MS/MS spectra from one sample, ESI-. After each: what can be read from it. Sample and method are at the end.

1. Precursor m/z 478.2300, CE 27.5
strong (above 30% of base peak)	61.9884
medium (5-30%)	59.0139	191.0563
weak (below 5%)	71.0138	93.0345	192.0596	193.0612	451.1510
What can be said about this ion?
By mass alone: 59.0139 C2H3O2-.

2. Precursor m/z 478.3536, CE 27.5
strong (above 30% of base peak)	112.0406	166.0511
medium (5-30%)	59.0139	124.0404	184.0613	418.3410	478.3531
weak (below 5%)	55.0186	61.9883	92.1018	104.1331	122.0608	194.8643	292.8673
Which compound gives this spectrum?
By mass alone: 124.0404 C6H6NO2-, 112.0406 C5H6NO2-, 59.0139 C2H3O2-.

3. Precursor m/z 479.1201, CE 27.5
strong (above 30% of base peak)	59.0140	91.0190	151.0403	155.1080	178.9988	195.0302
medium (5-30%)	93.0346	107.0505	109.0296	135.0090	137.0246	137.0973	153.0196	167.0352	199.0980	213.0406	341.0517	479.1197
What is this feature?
Ion formula probably C22H23O12-. Confidence 0.86.
Fragment ions: m/z 59.0140 C2H3O2-; m/z 93.0346 C6H5O-; m/z 107.0505 C7H7O-; m/z 109.0296 C6H5O2-; m/z 137.0246 C7H5O3-; m/z 137.0973 C9H13O-; m/z 151.0403 C8H7O3-; m/z 153.0196 C7H5O4-; m/z 155.1080 C9H15O2-; m/z 167.0352 C8H7O4-; m/z 195.0302 C9H7O5-; m/z 199.0980 C10H15O4-; m/z 213.0406 C9H9O6-; m/z 341.0517 C14H13O10-; m/z 479.1197 precursor

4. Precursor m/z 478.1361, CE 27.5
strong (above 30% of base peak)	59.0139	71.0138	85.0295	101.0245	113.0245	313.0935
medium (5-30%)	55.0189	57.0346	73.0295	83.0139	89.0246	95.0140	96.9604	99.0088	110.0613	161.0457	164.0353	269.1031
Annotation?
Tentative formulas, best first: C22H24NO11- (score 0.74, explains 97%); C23H28NO6S2- (score 0.13, explains 100%). If right, neutral C22H25NO11, [M-H]-. Assuming C22H24NO11-: fragments: 313.0935 C14H17O8-, 269.1031 C13H17O6-, 164.0353 C8H6NO3-, 161.0457 C6H9O5-, 113.0245 C5H5O3-, 110.0613 C6H8NO-, 101.0245 C4H5O3-, 99.0088 C4H3O3-, 95.0140 C5H3O2-, 89.0246 C3H5O3-, 85.0295 C4H5O2-, 83.0139 C4H3O2-, 73.0295 C3H5O2-, 71.0138 C3H3O2-, 59.0139 C2H3O2-, 57.0346 C3H5O-, 55.0189 C3H3O-.

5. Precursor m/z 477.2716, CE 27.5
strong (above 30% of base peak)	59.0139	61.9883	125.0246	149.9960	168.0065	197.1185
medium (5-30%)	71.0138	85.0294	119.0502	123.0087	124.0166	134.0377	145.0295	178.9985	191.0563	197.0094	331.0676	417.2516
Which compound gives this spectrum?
Precursor loses C2H4O2 to 417.2516. By mass alone: 125.0246 C6H5O3-, 85.0294 C4H5O2-, 71.0138 C3H3O2-, 59.0139 C2H3O2-. Tentative formulas, best first: C24H37N4O6- (score 0.17, explains 96%).

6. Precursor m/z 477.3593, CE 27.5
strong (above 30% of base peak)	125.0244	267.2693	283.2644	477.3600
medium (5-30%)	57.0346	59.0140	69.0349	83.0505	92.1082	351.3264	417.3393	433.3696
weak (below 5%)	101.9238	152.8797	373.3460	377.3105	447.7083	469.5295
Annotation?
Ion formula probably C29H49O5-. Confidence 0.78.
Fragment ions: m/z 57.0346 C3H5O-; m/z 59.0140 C2H3O2-; m/z 69.0349 C4H5O-; m/z 83.0505 C5H7O-; m/z 125.0244 C6H5O3-; m/z 267.2693 C18H35O-; m/z 283.2644 C18H35O2-; m/z 351.3264 C23H43O2-; m/z 417.3393 C27H45O3-; m/z 433.3696 C28H49O3-; m/z 477.3600 precursor

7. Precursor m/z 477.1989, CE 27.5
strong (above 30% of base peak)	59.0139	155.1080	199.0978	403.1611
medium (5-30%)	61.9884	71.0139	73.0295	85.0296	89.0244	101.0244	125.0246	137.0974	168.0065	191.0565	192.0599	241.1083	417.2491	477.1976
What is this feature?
Ion formula probably C21H33O12-. The call may need more than this one scan. Confidence 0.61.
Fragment ions: m/z 59.0139 C2H3O2-; m/z 71.0139 C3H3O2-; m/z 73.0295 C3H5O2-; m/z 85.0296 C4H5O2-; m/z 89.0244 C3H5O3-; m/z 101.0244 C4H5O3-; m/z 125.0246 C6H5O3-; m/z 137.0974 C9H13O-; m/z 155.1080 C9H15O2-; m/z 191.0565 C7H11O6-; m/z 199.0978 C10H15O4-; m/z 241.1083 C12H17O5-; m/z 403.1611 C18H27O10-; m/z 477.1976 precursor

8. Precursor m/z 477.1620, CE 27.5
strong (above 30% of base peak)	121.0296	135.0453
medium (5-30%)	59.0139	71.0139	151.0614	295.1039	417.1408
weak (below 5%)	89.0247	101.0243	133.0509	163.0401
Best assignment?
Ion formula probably C20H29O13-. Confidence 0.85.
Fragment ions: m/z 59.0139 C2H3O2-; m/z 71.0139 C3H3O2-; m/z 121.0296 C7H5O2-; m/z 135.0453 C8H7O2-; m/z 151.0614 C5H11O5-; m/z 163.0401 C9H7O3-; m/z 295.1039 C11H19O9-; m/z 417.1408 C18H25O11-

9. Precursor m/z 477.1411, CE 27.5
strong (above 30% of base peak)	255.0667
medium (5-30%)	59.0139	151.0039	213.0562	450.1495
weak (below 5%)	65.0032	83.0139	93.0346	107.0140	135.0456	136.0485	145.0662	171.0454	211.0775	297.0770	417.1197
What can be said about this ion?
[M+CH3COO]- of C21H22O9; probably Pinocembrin-7-O-beta-D-glucopyranoside, O=C1CC(c2ccccc2)Oc2cc(OC3OC(CO)C(O)C(O)C3O)cc(O)c21 or a near isomer. Confidence 0.84.
Candidates for C21H22O9 [M+CH3COO]-, with the chance of each: Pinocembrin-7-O-beta-D-glucopyranoside, O=C1CC(c2ccccc2)Oc2cc(OC3OC(CO)C(O)C(O)C3O)cc(O)c21, p=0.84; none of these, p=0.16
Fragment ions: m/z 59.0139 C2H3O2-; m/z 93.0346 C6H5O-; m/z 135.0456 C8H7O2-; m/z 213.0562 C13H9O3-; m/z 255.0667 C15H11O4-

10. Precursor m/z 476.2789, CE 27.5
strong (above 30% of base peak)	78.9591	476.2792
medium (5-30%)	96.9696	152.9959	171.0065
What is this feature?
[M-H]- of C23H44NO7P; probably GP-NAE 18:2, CCCCCC=CCC=CCCCCCCCC(=O)NCCOP(=O)(O)OCC(O)CO or a near isomer. Class: Glycerophospholipids. Confidence 0.78.
Candidates for C23H44NO7P [M-H]-, with the chance of each: GP-NAE 18:2, CCCCCC=CCC=CCCCCCCCC(=O)NCCOP(=O)(O)OCC(O)CO, p=0.78; none of these, p=0.22
Fragment ions: m/z 78.9591 O3P-; m/z 96.9696 H2O4P-; m/z 152.9959 C3H6O5P-; m/z 171.0065 C3H8O6P-; m/z 476.2792 precursor

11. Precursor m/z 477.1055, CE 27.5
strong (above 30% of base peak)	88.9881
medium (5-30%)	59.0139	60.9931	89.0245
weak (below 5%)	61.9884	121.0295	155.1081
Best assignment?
By mass alone: 89.0245 C3H5O3-, 59.0139 C2H3O2-. Tentative formulas, best first: C23H17N4O8- (score 0.20, explains 96%).

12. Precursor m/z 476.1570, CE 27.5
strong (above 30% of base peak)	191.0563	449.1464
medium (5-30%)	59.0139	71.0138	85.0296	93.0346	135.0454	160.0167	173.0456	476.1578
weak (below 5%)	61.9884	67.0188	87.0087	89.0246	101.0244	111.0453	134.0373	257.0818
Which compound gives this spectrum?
Precursor loses HCN to 449.1464. Tentative formulas, best first: C23H26NO10- (score 0.73, explains 97%). If right, neutral C23H27NO10, [M-H]-. Assuming C23H26NO10-: fragments: 449.1464 C22H25O10-, 257.0818 C15H13O4-, 191.0563 C7H11O6-, 173.0456 C7H9O5-, 135.0454 C8H7O2-, 101.0244 C4H5O3-, 93.0346 C6H5O-, 87.0087 C3H3O3-, 85.0296 C4H5O2-, 71.0138 C3H3O2-, 59.0139 C2H3O2-.

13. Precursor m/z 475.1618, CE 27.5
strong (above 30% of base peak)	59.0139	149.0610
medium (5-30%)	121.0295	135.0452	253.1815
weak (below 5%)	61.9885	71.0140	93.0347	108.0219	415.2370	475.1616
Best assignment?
Tentative formulas, best first: C24H27O10- (score 0.66, explains 88%); C25H23N4O6- (score 0.24, explains 85%). If right, neutral C24H28O10, [M-H]-. Assuming C24H27O10-: main product ions: 149.0610 C9H9O2-, 135.0452 C8H7O2-, 121.0295 C7H5O2-, 93.0347 C6H5O-, 71.0140 C3H3O2-, 59.0139 C2H3O2-.

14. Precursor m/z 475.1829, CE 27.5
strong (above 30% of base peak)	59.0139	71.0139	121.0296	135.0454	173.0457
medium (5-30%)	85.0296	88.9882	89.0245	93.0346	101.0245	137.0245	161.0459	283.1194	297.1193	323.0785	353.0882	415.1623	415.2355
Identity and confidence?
Ion formula probably C21H31O12-. Confidence 0.82.
Fragment ions: m/z 59.0139 C2H3O2-; m/z 71.0139 C3H3O2-; m/z 85.0296 C4H5O2-; m/z 88.9882 C2HO4-; m/z 89.0245 C3H5O3-; m/z 93.0346 C6H5O-; m/z 101.0245 C4H5O3-; m/z 121.0296 C7H5O2-; m/z 135.0454 C8H7O2-; m/z 137.0245 C7H5O3-; m/z 161.0459 C6H9O5-; m/z 173.0457 C7H9O5-; m/z 283.1194 C14H19O6-; m/z 297.1193 C11H21O9-; m/z 415.1623 C19H27O10-

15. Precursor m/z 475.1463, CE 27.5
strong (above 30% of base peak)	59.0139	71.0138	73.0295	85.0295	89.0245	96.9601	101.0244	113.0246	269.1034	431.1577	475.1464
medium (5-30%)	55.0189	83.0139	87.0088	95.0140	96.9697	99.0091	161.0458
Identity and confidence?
Likely formula C20H28O13 ([M-H]-, ion C20H27O13-). Class: Organooxygen compounds. Confidence 0.89.
Fragment ions: m/z 55.0189 C3H3O-; m/z 59.0139 C2H3O2-; m/z 71.0138 C3H3O2-; m/z 73.0295 C3H5O2-; m/z 83.0139 C4H3O2-; m/z 85.0295 C4H5O2-; m/z 87.0088 C3H3O3-; m/z 89.0245 C3H5O3-; m/z 95.0140 C5H3O2-; m/z 99.0091 C4H3O3-; m/z 101.0244 C4H5O3-; m/z 113.0246 C5H5O3-; m/z 161.0458 C6H9O5-; m/z 269.1034 C13H17O6-; m/z 431.1577 C19H27O11-; m/z 475.1464 precursor

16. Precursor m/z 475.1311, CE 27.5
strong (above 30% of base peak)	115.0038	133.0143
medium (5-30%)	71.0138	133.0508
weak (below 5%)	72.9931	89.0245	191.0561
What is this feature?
Ion formula probably C16H27O16-. Confidence 0.51.
Fragment ions: m/z 71.0138 C3H3O2-; m/z 72.9931 C2HO3-; m/z 89.0245 C3H5O3-; m/z 115.0038 C4H3O4-; m/z 133.0143 C4H5O5-; m/z 133.0508 C5H9O4-

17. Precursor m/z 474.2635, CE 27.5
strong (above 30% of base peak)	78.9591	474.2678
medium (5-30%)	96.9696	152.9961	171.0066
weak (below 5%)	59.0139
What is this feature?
[M-H]- of C23H42NO7P; a weak lead is GP-NAE 18:3, CCC=CCC=CCC=CCCCCCCCC(=O)NCCOP(=O)(O)OCC(O)CO or something close to it. Class: Glycerophospholipids. Confidence 0.58.
Candidates for C23H42NO7P [M-H]-, with the chance of each: GP-NAE 18:3, CCC=CCC=CCC=CCCCCCCCC(=O)NCCOP(=O)(O)OCC(O)CO, p=0.58; CCC=CCC=CCC=CCCCCCCCC(=O)C(CN)OP(=O)(O)OCC(O)CO, p=0.06; none of these, p=0.36
Fragment ions: m/z 78.9591 O3P-; m/z 96.9696 H2O4P-; m/z 152.9961 C3H6O5P-; m/z 171.0066 C3H8O6P-; m/z 474.2678 precursor

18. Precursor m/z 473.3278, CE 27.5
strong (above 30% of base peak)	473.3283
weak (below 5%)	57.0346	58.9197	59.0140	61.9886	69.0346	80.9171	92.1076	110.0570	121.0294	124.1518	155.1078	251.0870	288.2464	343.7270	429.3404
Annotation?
By mass alone: 155.1078 C9H15O2-, 69.0346 C4H5O-, 59.0140 C2H3O2-, 57.0346 C3H5O-.

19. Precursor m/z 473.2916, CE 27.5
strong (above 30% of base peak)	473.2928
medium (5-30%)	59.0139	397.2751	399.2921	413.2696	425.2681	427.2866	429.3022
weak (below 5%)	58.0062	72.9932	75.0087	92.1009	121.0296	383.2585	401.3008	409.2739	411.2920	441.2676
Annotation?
Precursor loses CO2 to 429.3022, CH2O2 to 427.2866, C2H2O3 to 399.2921. By mass alone: 75.0087 C2H3O3-, 72.9932 C2HO3-, 59.0139 C2H3O2-.

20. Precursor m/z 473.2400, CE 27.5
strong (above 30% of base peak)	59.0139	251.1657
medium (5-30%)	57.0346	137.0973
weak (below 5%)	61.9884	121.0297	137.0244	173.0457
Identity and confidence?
Ion formula probably C23H37O10-. Confidence 0.83.
Fragment ions: m/z 57.0346 C3H5O-; m/z 59.0139 C2H3O2-; m/z 137.0973 C9H13O-; m/z 251.1657 C15H23O3-

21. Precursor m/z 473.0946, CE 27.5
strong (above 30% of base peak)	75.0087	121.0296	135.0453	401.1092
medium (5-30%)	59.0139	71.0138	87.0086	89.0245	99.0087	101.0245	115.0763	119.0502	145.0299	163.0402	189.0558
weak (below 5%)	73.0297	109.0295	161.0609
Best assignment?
Tentative formulas, best first: C19H21O14- (score 0.58, explains 100%). If right, neutral C19H22O14, [M-H]-. Assuming C19H21O14-: peaks explained: 401.1092 C17H21O11-, 189.0558 C11H9O3-, 163.0402 C9H7O3-, 161.0609 C10H9O2-, 145.0299 C9H5O2-, 135.0453 C8H7O2-, 121.0296 C7H5O2-, 119.0502 C8H7O-, 115.0763 C6H11O2-, 109.0295 C6H5O2-, 101.0245 C4H5O3-, 99.0087 C4H3O3-, 89.0245 C3H5O3-, 87.0086 C3H3O3-, 75.0087 C2H3O3-, 73.0297 C3H5O2-, 71.0138 C3H3O2-, 59.0139 C2H3O2-.

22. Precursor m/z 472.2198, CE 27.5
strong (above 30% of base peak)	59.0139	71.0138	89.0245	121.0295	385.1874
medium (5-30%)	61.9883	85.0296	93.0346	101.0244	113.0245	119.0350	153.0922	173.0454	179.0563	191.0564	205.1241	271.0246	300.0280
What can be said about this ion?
By mass alone: 119.0350 C4H7O4-, 113.0245 C5H5O3-, 101.0244 C4H5O3-, 93.0346 C6H5O-, 89.0245 C3H5O3-, 85.0296 C4H5O2-, 71.0138 C3H3O2-, 59.0139 C2H3O2-. Commonly read as 113.0245 (hexuronic acid or hexose fragment), 89.0245 (lactate), though other structures fit. Tentative formulas, best first: C22H34NO10- (score 0.42, explains 92%).

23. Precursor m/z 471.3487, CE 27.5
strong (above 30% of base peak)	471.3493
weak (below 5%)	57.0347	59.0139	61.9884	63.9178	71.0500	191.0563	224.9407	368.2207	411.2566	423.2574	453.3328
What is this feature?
Ion formula probably C30H47O4-.

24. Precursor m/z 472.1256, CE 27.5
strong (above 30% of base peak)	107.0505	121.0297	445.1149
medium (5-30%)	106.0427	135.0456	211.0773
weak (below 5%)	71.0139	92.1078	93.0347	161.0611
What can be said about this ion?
Precursor loses HCN to 445.1149. Tentative formulas, best first: C23H22NO10- (score 0.66, explains 97%); C24H26NO5S2- (score 0.20, explains 97%). If right, neutral C23H23NO10, [M-H]-. Assuming C23H22NO10-: fragment formulas: 445.1149 C22H21O10-, 211.0773 C14H11O2-, 135.0456 C8H7O2-, 121.0297 C7H5O2-, 107.0505 C7H7O-, 93.0347 C6H5O-.

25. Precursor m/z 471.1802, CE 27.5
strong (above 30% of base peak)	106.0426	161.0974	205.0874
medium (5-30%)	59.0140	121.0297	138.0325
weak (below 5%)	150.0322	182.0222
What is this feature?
By mass alone: 59.0140 C2H3O2-. Tentative formulas, best first: C29H27O6- (score 0.46, explains 92%); C21H31N2O8S- (score 0.08, explains 95%).

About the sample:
Species named by the depositors: Prunus persica
MS platform: Q Exactive
Dataset: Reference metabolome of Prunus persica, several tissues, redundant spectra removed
